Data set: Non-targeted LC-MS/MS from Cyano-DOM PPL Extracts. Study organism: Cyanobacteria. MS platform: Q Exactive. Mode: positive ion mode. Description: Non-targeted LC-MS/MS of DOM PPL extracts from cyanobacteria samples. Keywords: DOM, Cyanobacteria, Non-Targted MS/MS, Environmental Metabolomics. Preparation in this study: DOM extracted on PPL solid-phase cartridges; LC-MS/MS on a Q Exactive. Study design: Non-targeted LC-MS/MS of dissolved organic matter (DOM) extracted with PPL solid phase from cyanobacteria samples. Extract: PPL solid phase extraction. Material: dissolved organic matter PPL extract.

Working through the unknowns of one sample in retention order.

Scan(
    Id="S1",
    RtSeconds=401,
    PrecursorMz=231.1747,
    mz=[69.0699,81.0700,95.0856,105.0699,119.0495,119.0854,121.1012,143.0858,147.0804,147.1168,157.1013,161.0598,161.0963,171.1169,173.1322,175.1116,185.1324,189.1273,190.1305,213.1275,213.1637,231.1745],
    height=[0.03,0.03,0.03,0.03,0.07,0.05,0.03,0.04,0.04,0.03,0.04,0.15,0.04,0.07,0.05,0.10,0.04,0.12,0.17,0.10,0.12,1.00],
    annotation=["C5H9+","C6H9+","C7H11+","C8H9+","C8H7O+","C9H11+","C9H13+","C11H11+ (C5H12O lost)","C10H11O+ (C6H12 lost)","C11H15+ (C5H8O lost)","C12H13+ (C4H10O lost)","","C11H13O+ (C5H10 lost)","C13H15+ (C3H8O lost)","C13H17+ (C3H6O lost)","C12H15O+ (C4H8 lost)","C14H17+ (C2H6O lost)","C13H17O+ (C3H6 lost)","","","C16H21+ (H2O lost)","C16H23O+ precursor"]
)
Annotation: Ion formula C16H23O+; adduct and structure open.

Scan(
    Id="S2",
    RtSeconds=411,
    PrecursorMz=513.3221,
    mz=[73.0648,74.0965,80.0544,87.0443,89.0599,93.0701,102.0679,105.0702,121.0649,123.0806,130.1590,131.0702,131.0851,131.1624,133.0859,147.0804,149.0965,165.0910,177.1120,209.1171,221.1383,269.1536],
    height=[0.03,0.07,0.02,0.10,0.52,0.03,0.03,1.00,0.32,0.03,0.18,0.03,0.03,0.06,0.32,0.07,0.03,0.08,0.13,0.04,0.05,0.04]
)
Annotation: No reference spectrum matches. No confident formula. Fragments with one fitting formula: 130.1590 C8H20N+, 105.0702 C8H9+, 89.0599 C4H9O2+, 87.0443 C4H7O2+, 74.0965 C4H12N+. Commonly read as 89.0599 (polyethylene glycol unit), though other structures fit.

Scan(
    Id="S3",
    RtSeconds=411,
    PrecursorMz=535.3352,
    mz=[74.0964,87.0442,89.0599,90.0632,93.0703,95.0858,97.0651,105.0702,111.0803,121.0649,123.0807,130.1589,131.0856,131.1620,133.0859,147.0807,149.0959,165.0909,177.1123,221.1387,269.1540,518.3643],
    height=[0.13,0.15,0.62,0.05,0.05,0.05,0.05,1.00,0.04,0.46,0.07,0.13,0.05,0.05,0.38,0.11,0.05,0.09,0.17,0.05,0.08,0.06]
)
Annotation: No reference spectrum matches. No confident formula. Fragments with one fitting formula: 130.1589 C8H20N+, 123.0807 C8H11O+, 105.0702 C8H9+, 97.0651 C6H9O+, 95.0858 C7H11+, 93.0703 C7H9+, 89.0599 C4H9O2+, 87.0442 C4H7O2+, 74.0964 C4H12N+. Commonly read as 89.0599 (polyethylene glycol unit), though other structures fit.
